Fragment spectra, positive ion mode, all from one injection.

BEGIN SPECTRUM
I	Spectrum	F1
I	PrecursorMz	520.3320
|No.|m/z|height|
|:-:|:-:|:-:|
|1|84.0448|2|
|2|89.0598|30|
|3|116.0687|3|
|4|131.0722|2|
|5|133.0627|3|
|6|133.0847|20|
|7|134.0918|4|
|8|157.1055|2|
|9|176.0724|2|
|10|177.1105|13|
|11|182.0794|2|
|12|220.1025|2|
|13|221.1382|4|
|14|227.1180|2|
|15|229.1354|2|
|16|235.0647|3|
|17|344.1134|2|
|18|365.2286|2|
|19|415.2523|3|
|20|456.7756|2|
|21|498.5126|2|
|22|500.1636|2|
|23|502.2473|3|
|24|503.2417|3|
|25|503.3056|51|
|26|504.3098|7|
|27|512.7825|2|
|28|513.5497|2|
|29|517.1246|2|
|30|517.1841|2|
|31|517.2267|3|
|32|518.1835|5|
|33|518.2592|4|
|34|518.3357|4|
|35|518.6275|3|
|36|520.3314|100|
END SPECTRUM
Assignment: [M+NH4]+ of C22H46O12, probably undecaethylene glycol, OCCOCCOCCOCCOCCOCCOCCOCCOCCOCCOCCO. A better scan would help confirm this. Observed at 143 s.
Peak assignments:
520.3314 = C22H50NO12+ precursor
503.3056 = C22H47O12+ (loss of NH3)
415.2523 = C18H39O10+ from *OCCOCCOCCOCCOCCOCCOCCOCCOCCO
221.1382 = C10H21O5+ from *CCOCCOCCOCCOCCO
133.0847 = C6H13O3+ from *CCOCCOCCO
89.0598 = C4H9O2+ from *CCOCCO
Structure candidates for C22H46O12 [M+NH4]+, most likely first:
undecaethylene glycol, OCCOCCOCCOCCOCCOCCOCCOCCOCCOCCOCCO 0.78
other 0.22

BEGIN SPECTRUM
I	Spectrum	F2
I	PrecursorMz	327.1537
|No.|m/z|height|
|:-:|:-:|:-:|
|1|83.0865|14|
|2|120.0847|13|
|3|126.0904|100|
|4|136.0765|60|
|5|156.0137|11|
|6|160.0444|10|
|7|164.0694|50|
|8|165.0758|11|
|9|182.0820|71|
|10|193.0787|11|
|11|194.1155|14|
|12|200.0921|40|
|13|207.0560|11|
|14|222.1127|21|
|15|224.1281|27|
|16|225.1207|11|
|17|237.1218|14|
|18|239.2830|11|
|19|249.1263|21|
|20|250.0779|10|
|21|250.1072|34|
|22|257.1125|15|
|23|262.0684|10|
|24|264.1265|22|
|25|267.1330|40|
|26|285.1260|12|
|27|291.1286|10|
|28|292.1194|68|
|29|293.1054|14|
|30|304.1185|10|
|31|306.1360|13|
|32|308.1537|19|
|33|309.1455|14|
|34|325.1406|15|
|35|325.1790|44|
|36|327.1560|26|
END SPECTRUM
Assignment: Ion formula probably C15H23N2O6+. A better scan would help confirm this. Observed at 144 s.

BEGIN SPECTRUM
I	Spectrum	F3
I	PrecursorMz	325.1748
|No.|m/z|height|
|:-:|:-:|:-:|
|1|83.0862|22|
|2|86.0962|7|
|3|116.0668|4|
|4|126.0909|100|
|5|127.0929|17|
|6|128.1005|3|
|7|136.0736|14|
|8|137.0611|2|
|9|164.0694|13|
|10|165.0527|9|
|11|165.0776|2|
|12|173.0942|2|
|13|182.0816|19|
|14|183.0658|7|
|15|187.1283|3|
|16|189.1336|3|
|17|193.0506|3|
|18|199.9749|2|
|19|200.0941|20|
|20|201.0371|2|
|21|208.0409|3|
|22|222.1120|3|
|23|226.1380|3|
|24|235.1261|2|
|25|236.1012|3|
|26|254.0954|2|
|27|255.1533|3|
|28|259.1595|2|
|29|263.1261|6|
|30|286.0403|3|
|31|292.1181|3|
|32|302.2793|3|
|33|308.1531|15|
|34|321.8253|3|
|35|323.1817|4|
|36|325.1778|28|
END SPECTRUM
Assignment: Ion formula probably C16H25N2O5+. The call may need more than this one scan. Observed at 145 s.
Peak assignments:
325.1778 = C16H25N2O5+ precursor
263.1261 = C15H19O4+ (loss of CH6N2O)
182.0816 = C9H12NO3+ (loss of C7H13NO2)
164.0694 = C9H10NO2+ (loss of C7H15NO3)
126.0909 = C7H12NO+ (loss of C9H13NO4)
86.0962 = C5H12N+
83.0862 = C6H11+

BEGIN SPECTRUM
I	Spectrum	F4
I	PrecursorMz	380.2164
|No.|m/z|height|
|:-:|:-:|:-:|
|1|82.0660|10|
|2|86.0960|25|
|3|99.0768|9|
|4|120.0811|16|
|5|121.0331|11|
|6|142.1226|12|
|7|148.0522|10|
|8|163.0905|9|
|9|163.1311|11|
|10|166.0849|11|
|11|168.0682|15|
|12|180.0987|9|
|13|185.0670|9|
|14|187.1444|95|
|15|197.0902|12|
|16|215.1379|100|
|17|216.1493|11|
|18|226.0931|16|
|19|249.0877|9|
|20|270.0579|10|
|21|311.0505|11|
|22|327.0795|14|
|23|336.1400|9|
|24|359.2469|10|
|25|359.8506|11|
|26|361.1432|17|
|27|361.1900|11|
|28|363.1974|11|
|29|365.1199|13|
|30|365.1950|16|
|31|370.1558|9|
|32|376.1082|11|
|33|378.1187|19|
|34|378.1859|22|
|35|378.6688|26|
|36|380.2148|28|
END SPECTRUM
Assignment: Ion formula probably C19H30N3O5+. A better scan would help confirm this. Observed at 142 s.
Peak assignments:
380.2148 = C19H30N3O5+ precursor
216.1493 = C13H18N3+ (loss of C6H12O5)
215.1379 = C10H19N2O3+ (loss of C9H11NO2)
187.1444 = C9H19N2O2+ (loss of C10H11NO3)
168.0682 = C11H8N2+•
166.0849 = C9H12NO2+
148.0522 = C9H8O2+•
142.1226 = C8H16NO+
120.0811 = C8H10N+
86.0960 = C5H12N+

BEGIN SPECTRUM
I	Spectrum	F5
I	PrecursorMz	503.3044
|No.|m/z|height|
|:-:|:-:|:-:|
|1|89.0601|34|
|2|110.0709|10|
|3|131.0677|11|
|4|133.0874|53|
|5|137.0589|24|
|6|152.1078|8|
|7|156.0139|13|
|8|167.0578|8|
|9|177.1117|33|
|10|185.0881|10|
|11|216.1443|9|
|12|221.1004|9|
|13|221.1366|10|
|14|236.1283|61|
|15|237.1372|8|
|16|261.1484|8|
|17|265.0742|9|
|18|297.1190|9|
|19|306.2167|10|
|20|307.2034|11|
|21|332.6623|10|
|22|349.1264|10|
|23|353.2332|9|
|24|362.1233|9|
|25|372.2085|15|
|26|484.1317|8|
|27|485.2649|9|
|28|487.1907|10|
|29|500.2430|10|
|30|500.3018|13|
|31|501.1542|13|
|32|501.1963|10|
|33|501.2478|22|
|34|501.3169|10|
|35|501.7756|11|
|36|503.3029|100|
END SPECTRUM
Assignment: Composition C22H47O12+; not identified further. A better scan would help confirm this. Observed at 144 s.

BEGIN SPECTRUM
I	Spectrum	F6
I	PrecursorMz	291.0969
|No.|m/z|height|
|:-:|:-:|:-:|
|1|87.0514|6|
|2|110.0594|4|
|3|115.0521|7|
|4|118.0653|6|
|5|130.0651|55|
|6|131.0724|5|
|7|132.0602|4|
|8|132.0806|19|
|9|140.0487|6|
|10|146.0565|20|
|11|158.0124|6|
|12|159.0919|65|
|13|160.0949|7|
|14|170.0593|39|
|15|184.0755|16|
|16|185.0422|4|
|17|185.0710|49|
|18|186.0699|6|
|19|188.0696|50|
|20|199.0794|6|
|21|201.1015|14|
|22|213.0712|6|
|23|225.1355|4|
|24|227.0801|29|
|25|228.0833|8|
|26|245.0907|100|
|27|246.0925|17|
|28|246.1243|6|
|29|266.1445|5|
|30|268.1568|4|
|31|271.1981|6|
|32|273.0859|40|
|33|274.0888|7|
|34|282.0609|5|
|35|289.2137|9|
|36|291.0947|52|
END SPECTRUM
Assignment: Neutral losses: H2O to 273.0859, CH2O2 to 245.0907, CH2O2 + H2O to 227.0801. Small ions: 132.0806 C9H10N+, 130.0651 C9H8N+, 118.0653 C8H8N+. Observed at 143 s.

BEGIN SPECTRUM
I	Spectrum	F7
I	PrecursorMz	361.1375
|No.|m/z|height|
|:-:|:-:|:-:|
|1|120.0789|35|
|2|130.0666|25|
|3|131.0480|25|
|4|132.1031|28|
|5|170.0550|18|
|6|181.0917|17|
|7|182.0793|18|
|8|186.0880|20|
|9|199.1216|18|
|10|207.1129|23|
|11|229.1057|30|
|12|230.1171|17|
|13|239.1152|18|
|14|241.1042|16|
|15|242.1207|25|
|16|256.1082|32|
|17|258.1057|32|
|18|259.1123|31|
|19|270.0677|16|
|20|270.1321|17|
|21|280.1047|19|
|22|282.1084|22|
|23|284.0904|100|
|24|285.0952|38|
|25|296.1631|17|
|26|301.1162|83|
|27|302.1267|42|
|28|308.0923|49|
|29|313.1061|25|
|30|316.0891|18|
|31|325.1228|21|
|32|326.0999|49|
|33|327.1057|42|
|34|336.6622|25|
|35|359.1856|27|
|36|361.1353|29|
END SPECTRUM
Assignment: Neutral losses: H2O + NH3 to 326.0999, C2H4O2 to 301.1162. Small ions: 170.0550 C6H8N3O3+. Observed at 146 s.

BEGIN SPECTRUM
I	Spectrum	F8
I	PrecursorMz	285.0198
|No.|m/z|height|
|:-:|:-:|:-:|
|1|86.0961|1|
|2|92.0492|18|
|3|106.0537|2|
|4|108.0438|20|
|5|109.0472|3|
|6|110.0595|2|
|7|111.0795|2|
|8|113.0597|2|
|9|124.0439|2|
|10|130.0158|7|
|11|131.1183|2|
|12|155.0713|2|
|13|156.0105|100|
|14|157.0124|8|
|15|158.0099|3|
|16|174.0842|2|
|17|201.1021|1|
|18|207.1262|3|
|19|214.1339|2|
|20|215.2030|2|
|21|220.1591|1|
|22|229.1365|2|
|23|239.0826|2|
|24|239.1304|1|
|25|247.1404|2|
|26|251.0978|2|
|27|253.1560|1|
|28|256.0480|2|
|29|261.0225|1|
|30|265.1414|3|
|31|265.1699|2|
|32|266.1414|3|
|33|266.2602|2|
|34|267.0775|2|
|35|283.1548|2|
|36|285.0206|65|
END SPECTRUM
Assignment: Tentatively Sulfachloropyridazine, Nc1ccc(S(=O)(=O)Nc2ccc(Cl)nn2)cc1 (C10H9ClN4O2S, [M+H]+). Class: Benzene and substituted derivatives. Observed at 141 s.
Peak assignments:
285.0206 = C10H10ClN4O2S+ precursor
156.0105 = C6H6NO2S+ (loss of C4H4ClN3)
130.0158 = C4H5ClN3+ (loss of C6H5NO2S)
108.0438 = C6H6NO+ (loss of C4H4ClN3OS)
92.0492 = C6H6N+ (loss of C4H4ClN3O2S)
Structure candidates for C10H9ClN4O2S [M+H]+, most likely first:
Sulfachloropyridazine, Nc1ccc(S(=O)(=O)Nc2ccc(Cl)nn2)cc1 0.59
Sulfaclozine, Nc1ccc(S(=O)(=O)Nc2cncc(Cl)n2)cc1 0.04
other 0.37

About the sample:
Source: Mus musculus
Instrument: Bruker impact HD (Q-TOF)
Time: embryonic day 17.5
Material: feces
Study: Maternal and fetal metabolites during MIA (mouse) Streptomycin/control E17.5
